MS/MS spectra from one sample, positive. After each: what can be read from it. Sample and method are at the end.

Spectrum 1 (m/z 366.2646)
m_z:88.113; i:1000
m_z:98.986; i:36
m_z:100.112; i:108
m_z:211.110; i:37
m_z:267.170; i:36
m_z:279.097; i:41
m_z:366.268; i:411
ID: Tentative composition C21H36NO4+. Eluted at 1.1 min.
Possible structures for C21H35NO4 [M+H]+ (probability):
  0.07 CCCCCCCCCCCCNC(Cc1ccc(O)c(O)c1)C(=O)O
  0.93 other
Annotated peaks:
  88.113: C5H14N+
  100.112: C6H14N+
  366.268: C21H36NO4+ precursor

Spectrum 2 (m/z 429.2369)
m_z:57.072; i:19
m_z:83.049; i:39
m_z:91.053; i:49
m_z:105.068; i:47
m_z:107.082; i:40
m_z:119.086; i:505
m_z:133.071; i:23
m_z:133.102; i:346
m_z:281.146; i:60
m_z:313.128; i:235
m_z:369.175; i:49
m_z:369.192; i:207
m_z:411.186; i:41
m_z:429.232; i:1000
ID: Low-mass fragments fit 133.102 C10H13+, 119.086 C9H11+. No formula scored well. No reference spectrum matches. Eluted at 0.8 min.

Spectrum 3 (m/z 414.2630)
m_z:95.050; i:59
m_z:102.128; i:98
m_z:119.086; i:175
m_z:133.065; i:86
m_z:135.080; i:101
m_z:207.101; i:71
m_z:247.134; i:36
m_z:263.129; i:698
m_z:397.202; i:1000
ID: Low-mass fragments fit 119.086 C9H11+, 102.128 C6H16N+, 95.050 C6H7O+. No formula scored well. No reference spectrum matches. Eluted at 1.1 min.

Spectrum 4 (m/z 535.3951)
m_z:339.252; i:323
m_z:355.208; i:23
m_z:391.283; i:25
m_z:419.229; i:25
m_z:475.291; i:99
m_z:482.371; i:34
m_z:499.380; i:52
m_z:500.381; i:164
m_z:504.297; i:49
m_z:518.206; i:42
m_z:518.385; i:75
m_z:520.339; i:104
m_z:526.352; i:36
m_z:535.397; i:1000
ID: Tentative composition C30H56NaO6+. Another ion of the same compound would help confirm this. Eluted at 1.2 min.
Annotated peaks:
  355.208: C17H32NaO6+
  391.283: C22H40NaO4+
  535.397: C30H56NaO6+ precursor

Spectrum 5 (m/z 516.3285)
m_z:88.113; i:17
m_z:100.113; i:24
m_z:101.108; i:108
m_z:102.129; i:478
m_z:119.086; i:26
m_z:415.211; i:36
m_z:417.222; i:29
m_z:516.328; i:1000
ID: Low-mass fragments fit 119.086 C9H11+, 102.129 C6H16N+, 101.108 C5H13N2+. No formula scored well. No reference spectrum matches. Eluted at 0.7 min.

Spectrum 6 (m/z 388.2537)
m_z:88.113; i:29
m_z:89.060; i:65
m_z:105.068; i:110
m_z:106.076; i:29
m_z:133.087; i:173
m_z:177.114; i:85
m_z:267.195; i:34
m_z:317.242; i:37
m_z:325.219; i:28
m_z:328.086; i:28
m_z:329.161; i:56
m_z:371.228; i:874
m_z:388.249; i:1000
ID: Neutral losses: NH3 to 371.228. Low-mass fragments fit 133.087 C6H13O3+, 89.060 C4H9O2+. Commonly read as 133.087 (polyethylene glycol unit), though other structures fit. Ranked ion formulas (unconfirmed): C20H38NO4S+ (score 0.13, explains 61%). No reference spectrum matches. Eluted at 0.4 min.

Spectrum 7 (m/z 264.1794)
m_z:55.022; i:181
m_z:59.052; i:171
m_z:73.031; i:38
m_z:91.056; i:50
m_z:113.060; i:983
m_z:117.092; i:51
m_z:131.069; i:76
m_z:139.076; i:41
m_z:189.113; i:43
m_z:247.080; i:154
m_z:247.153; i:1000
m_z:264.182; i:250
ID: Tentative composition C12H26NO5+. Eluted at 0.5 min.
Annotated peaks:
  113.060: C6H9O2+
  117.092: C6H13O2+
  139.076: C8H11O2+
  189.113: C9H17O4+ (C3H9NO lost)
  247.153: C12H23O5+ (NH3 lost)
  264.182: C12H26NO5+ precursor

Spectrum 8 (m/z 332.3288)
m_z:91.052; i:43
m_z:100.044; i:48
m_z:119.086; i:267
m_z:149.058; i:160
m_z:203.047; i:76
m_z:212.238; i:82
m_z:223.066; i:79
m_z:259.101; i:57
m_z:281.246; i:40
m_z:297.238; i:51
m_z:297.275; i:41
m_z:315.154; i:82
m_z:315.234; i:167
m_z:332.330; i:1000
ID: Tentative composition C23H42N+. This scan alone may not settle the call. Eluted at 1.2 min.

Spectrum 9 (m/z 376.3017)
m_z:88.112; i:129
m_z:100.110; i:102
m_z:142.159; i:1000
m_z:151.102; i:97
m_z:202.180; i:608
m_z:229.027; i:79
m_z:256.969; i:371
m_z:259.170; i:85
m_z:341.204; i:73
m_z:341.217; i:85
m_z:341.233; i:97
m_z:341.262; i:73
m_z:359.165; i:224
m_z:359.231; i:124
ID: Low-mass fragments fit 142.159 C9H20N+, 88.112 C5H14N+. No formula scored well. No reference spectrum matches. Eluted at 0.8 min.

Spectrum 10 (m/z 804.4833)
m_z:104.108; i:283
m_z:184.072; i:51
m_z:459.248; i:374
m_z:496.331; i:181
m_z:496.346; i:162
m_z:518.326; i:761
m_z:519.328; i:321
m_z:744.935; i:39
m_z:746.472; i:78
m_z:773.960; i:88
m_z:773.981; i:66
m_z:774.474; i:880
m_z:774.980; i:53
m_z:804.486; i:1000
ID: Neutral losses: CH2O to 774.474. Low-mass fragments fit 104.108 C5H14NO+. Commonly read as 104.108 (choline), though other structures fit. No formula scored well. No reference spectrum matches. Eluted at 1.6 min.

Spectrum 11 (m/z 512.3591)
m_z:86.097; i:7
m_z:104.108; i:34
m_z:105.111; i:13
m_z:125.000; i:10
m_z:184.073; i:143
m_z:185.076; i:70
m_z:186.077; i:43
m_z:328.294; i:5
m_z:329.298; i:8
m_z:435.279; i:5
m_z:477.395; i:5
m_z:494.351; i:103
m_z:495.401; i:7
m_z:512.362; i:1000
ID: Neutral losses: H2O to 494.351. Low-mass fragments fit 104.108 C5H14NO+, 86.097 C5H12N+. Commonly read as 104.108 (choline), though other structures fit. No formula scored well. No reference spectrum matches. Eluted at 1.9 min.

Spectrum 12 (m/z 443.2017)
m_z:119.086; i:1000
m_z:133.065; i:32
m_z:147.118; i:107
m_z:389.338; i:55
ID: Low-mass fragments fit 147.118 C11H15+, 119.086 C9H11+. Ranked ion formulas (unconfirmed): C32H27O2+ (score 0.12, explains 67%); C20H31N2O9+ (score 0.12, explains 67%). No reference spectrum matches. Eluted at 0.8 min.

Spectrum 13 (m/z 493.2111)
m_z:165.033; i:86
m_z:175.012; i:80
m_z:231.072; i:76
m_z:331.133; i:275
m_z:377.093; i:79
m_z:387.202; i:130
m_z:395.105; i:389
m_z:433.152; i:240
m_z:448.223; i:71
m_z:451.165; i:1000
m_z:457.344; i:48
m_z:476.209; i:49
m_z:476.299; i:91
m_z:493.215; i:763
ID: Tentative composition C22H39O8P2+. Another ion of the same compound would help confirm this. Eluted at 0.8 min.
Annotated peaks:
  377.093: C15H23O7P2+
  395.105: C15H25O8P2+ (C7H14 lost)
  451.165: C19H33O8P2+ (C3H6 lost)
  493.215: C22H39O8P2+ precursor

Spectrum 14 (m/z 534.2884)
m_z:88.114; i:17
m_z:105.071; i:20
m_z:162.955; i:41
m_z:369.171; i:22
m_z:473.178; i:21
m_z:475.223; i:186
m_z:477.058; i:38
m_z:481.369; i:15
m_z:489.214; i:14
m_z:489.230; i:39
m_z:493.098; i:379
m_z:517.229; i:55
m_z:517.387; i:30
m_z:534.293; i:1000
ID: Neutral losses: C2H7N to 489.230. Low-mass fragments fit 105.071 C8H9+. No formula scored well. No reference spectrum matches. Eluted at 1.4 min.

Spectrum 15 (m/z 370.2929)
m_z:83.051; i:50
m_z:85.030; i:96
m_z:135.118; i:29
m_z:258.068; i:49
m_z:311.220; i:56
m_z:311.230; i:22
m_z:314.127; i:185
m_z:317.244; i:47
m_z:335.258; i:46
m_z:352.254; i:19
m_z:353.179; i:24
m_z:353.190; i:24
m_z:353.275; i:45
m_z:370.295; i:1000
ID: Tentative composition C21H40NO4+. This spectrum alone may not be enough to confirm it. Eluted at 0.7 min.

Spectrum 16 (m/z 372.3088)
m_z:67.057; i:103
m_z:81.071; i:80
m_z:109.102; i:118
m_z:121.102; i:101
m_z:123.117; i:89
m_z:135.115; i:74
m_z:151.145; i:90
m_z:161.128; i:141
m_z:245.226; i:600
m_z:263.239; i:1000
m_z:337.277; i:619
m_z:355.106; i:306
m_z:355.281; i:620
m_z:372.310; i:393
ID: Tentatively the lipid MG 18:2 (C21H38O4, [M+NH4]+). This scan alone may not settle the call. Eluted at 2.3 min.
Annotated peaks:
  109.102: C8H13+
  121.102: C9H13+
  123.117: C9H15+
  245.226: C18H29+
  263.239: C18H31O+
  372.310: C21H42NO4+ precursor

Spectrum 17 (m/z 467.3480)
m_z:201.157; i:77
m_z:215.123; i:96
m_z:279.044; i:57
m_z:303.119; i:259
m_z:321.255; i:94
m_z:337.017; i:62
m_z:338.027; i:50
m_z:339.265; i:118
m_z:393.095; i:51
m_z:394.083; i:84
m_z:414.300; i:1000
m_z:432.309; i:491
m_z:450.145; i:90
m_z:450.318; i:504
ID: [M+NH4]+ of C26H43NO5; best candidate, uncertain: glycodeoxycholic acid, CC(CCC(=O)NCC(=O)O)C1CCC2C3CCC4CC(O)CCC4(C)C3CC(O)C12C. Class: Steroids and steroid derivatives. Eluted at 0.4 min.
Possible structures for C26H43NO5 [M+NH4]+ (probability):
  0.58 glycodeoxycholic acid, CC(CCC(=O)NCC(=O)O)C1CCC2C3CCC4CC(O)CCC4(C)C3CC(O)C12C
  0.07 Glycohyodeoxycholic acid, CC(CCC(=O)NCC(=O)O)C1CCC2C3CC(O)C4CC(O)CCC4(C)C3CCC12C
  0.03 Glycoursodeoxycholic acid, CC(CCC(=O)NCC(=O)O)C1CCC2C3C(O)CC4CC(O)CCC4(C)C3CCC12C
  0.32 other
Annotated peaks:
  321.255: C19H33N2O2+
  339.265: C19H35N2O3+
  414.300: C26H40NO3+ (2 H2O + NH3 lost)
  432.309: C26H42NO4+ (H2O + NH3 lost)

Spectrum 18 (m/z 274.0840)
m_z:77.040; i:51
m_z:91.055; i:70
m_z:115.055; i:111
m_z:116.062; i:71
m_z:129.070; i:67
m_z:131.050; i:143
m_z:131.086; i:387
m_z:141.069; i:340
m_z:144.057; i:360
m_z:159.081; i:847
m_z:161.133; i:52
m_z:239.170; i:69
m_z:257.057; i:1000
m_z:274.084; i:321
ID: Tentative composition C11H17NO5P+. Eluted at 0.5 min.
Annotated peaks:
  77.040: C6H5+
  91.055: C7H7+
  115.055: C9H7+
  129.070: C10H9+
  131.050: C9H7O+
  131.086: C10H11+
  141.069: C11H9+
  257.057: C11H14O5P+ (NH3 lost)
  274.084: C11H17NO5P+ precursor

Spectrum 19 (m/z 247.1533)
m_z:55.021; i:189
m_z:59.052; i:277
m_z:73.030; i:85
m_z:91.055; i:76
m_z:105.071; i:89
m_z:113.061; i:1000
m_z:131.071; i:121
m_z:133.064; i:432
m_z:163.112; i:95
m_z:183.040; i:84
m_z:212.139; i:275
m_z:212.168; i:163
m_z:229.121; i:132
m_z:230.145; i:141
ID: Low-mass fragments fit 113.061 C6H9O2+, 105.071 C8H9+, 91.055 C7H7+, 73.030 C3H5O2+. No formula scored well. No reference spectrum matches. Eluted at 0.5 min.

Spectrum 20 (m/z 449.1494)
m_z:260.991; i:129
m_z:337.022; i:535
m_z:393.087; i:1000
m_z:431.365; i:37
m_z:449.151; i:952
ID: Tentative composition C19H31O8P2+. This scan alone may not settle the call. Eluted at 0.8 min.
Possible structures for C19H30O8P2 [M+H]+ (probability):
  0.32 CC(C)(C)c1ccc(OP2(=O)OCC3(COP(=O)(O)OC3)CO2)c(C(C)(C)C)c1
  0.68 other
Annotated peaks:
  260.991: C5H11O8P2+
  337.022: C11H15O8P2+
  393.087: C15H23O8P2+ (C4H8 lost)
  449.151: C19H31O8P2+ precursor

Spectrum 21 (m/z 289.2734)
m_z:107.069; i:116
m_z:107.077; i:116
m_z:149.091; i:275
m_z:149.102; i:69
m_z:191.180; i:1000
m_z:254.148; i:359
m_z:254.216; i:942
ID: Tentative composition C17H37O3+. This scan alone may not settle the call. Eluted at 2.2 min.

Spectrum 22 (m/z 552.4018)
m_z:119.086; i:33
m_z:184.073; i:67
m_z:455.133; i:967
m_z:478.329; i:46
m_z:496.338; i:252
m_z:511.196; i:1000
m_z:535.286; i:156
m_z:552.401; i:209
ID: Tentative composition C28H59NO7P+. Some main peaks are unassigned, so the spectrum may be mixed. Eluted at 2.1 min.

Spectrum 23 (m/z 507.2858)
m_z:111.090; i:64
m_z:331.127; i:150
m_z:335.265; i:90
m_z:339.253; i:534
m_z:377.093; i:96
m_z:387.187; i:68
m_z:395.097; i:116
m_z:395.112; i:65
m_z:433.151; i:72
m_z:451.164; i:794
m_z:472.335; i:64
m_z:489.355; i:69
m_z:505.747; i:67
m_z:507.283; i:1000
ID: No formula scored well. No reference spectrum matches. Eluted at 0.9 min.

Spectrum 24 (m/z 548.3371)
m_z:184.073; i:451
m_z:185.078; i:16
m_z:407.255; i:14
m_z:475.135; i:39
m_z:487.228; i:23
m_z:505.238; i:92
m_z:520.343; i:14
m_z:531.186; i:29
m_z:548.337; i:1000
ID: Tentative composition C27H51NO8P+. Eluted at 1.3 min.
Annotated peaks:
  184.073: C5H15NO4P+
  548.337: C27H51NO8P+ precursor

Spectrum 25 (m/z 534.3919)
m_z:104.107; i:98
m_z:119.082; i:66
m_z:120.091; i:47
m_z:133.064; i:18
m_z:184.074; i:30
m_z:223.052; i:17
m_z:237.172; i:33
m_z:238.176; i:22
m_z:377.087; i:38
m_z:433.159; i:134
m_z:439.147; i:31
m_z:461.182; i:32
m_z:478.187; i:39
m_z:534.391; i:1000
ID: Tentative composition C28H57NO6P+. Eluted at 2.2 min.

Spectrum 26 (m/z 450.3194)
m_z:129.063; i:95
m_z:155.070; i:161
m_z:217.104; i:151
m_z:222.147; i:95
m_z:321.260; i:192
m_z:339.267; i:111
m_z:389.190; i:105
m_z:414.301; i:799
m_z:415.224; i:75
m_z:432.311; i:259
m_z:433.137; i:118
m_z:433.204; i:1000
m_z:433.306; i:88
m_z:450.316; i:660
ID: Neutral losses: H2O to 432.311, 2 H2O to 414.301. No formula scored well. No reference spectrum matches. Eluted at 0.5 min.

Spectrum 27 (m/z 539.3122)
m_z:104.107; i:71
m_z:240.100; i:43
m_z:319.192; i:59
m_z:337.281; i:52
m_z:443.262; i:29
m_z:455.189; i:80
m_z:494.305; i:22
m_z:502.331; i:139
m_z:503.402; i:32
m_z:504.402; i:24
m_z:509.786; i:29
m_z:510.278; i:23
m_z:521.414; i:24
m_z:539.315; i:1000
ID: Low-mass fragments fit 104.107 C5H14NO+. Commonly read as 104.107 (choline), though other structures fit. No formula scored well. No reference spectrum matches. Eluted at 1.3 min.

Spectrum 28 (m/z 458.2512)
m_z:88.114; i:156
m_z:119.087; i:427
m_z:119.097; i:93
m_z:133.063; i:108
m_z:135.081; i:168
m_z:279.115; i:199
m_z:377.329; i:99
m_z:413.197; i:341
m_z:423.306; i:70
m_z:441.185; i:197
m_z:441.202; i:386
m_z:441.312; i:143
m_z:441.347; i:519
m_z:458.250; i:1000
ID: Low-mass fragments fit 135.081 C9H11O+. No formula scored well. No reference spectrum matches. Eluted at 0.8 min.

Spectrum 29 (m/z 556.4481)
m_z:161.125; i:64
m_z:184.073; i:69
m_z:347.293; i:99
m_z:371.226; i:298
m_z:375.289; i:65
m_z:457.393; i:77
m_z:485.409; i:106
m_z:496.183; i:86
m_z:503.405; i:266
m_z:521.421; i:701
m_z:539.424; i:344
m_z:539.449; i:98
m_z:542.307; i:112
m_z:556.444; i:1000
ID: Neutral losses: NH3 to 539.424. No formula scored well. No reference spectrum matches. Eluted at 1.2 min.

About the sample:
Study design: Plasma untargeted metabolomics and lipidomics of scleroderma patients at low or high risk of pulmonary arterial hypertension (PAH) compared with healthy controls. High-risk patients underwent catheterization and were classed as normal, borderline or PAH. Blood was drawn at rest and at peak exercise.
Run type: pooled QC
Method: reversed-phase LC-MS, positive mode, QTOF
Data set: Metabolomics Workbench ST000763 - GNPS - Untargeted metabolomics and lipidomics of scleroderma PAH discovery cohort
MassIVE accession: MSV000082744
